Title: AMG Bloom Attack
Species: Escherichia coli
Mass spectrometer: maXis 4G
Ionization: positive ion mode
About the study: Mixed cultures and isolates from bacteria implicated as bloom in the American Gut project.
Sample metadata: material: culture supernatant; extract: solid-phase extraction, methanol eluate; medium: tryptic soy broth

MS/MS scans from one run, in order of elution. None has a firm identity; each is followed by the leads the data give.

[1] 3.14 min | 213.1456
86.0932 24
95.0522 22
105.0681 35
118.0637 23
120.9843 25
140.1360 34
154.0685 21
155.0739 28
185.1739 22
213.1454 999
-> Ion formula C10H22NaO3+; adduct and structure open. Another ion of the same compound would help confirm this.

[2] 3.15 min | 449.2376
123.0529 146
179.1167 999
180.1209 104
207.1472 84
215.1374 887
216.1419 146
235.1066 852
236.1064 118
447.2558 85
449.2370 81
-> C22H33N4O6+; most likely C22H32N4O6 as [M+H]+. No structure assigned. Confidence 0.78.
Fragment ions: m/z 449.2370 C22H33N4O6+ precursor | m/z 236.1064 C16H14NO+ | m/z 235.1066 C12H15N2O3+ | m/z 215.1374 C10H19N2O3+ | m/z 207.1472 C12H19N2O+ | m/z 179.1167 C10H15N2O+ | m/z 123.0529 C6H7N2O+

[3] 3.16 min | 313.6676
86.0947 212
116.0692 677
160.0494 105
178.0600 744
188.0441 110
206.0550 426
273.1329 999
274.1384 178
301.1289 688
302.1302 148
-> By mass alone: 86.0947 C5H12N+. Commonly read as 86.0947 (leucine or isoleucine immonium), though other structures fit. No confident formula. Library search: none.

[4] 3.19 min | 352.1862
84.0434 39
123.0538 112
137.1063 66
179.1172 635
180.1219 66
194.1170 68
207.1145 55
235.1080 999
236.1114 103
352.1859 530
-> By mass alone: 137.1063 C8H13N2+. Formula candidates: C17H26N3O5+, score 0.18. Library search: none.

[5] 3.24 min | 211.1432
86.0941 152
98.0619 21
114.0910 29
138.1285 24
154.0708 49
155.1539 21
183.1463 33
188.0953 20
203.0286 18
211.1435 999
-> Tentatively Cyclo(proline-leucine), CC(C)CC1NC(=O)C2CCCN2C1=O or a related isomer (C11H18N2O2, [M+H]+). Confidence 0.58.
Candidates for C11H18N2O2 [M+H]+, with the chance of each: Cyclo(proline-leucine), CC(C)CC1NC(=O)C2CCCN2C1=O, p=58% | CCCCC1NC(=O)C2CCCN2C1=O, p=5% | other, p=37%
Fragment ions: m/z 211.1435 C11H19N2O2+ precursor | m/z 183.1463 C10H19N2O+ | m/z 155.1539 C9H19N2+ | m/z 114.0910 C6H12NO+ | m/z 86.0941 C5H12N+

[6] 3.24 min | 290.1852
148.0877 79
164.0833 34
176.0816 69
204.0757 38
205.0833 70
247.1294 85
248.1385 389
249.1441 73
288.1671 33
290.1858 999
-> C16H24N3O2+; most likely C16H23N3O2 as [M+H]+. No structure assigned. Confidence 0.71.
Fragment ions: m/z 290.1858 C16H24N3O2+ precursor | m/z 248.1385 C13H18N3O2+ | m/z 204.0757 C10H10N3O2+

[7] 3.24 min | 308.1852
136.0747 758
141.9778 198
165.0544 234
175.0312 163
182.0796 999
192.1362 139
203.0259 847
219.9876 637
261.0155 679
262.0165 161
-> Likely Tyr-C8:0, CCCCCCCC(=O)NC(Cc1ccc(O)cc1)C(=O)O or a close isomer (C17H25NO4, [M+H]+).

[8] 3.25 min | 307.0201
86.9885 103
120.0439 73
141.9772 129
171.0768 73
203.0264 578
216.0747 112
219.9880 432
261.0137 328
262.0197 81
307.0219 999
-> Losses from the precursor: CH2O2 to 261.0137. Formula candidates: C13H11N2O3S2+, score 0.80. Top candidate: [M+H]+ of C13H10N2O3S2. Assuming C13H11N2O3S2+: assigned ions: 261.0137 C12H9N2OS2+, 219.9880 C10H6NOS2+, 203.0264 C10H7N2OS+, 141.9772 C5H4NS2+, 120.0439 C7H6NO+, 86.9885 C3H3OS+. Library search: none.

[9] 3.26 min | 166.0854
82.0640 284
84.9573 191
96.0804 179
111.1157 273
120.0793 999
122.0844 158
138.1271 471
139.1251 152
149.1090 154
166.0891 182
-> C9H12NO2+; most likely C9H11NO2 as [M+H]+. No structure assigned.

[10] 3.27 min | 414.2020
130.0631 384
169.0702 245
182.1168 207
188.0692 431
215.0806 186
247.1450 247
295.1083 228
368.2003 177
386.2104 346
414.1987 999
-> Best ion formula, uncertain: C22H28N3O5+. A better scan would help confirm this. Confidence 0.81.
Fragment ions: m/z 414.1987 C22H28N3O5+ precursor | m/z 247.1450 C19H19+ | m/z 215.0806 C12H11N2O2+ | m/z 188.0692 C11H10NO2+ | m/z 182.1168 C10H16NO2+ | m/z 130.0631 C9H8N+

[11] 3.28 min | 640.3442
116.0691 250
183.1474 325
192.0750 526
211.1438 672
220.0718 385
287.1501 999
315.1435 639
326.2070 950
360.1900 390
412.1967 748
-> C32H46N7O7+; most likely C32H45N7O7 as [M+H]+. No structure assigned. Class: Carboxylic acids and derivatives. Confidence 0.80.
Fragment ions: m/z 412.1967 C21H26N5O4+ | m/z 211.1438 C11H19N2O2+ | m/z 192.0750 C9H10N3O2+ | m/z 183.1474 C10H19N2O+ | m/z 116.0691 C5H10NO2+

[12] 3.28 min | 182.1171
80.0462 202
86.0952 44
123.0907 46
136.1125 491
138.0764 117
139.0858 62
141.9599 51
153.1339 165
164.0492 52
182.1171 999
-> Ion formula C10H16NO2+; adduct and structure open.

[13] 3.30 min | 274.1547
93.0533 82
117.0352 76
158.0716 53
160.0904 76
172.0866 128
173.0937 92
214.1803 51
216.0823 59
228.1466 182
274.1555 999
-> Losses from the precursor: CH2O2 to 228.1466. Formula candidates: C15H20N3O2+, score 0.46. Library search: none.

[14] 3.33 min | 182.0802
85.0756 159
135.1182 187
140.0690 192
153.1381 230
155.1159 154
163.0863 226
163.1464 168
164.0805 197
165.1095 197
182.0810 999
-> Best ion formula, uncertain: C9H12NO3+. A better scan would help confirm this. Much of the strong signal is not assigned to this ion.

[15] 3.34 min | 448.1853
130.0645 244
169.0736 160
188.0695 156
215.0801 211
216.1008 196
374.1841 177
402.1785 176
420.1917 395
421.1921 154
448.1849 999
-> Best ion formula, uncertain: C25H26N3O5+. Confidence 0.82.
Fragment ions: m/z 448.1849 C25H26N3O5+ precursor | m/z 420.1917 C24H26N3O4+ | m/z 402.1785 C24H24N3O3+ | m/z 374.1841 C23H24N3O2+ | m/z 216.1008 C13H14NO2+ | m/z 215.0801 C12H11N2O2+ | m/z 188.0695 C11H10NO2+ | m/z 169.0736 C11H9N2+ | m/z 130.0645 C9H8N+
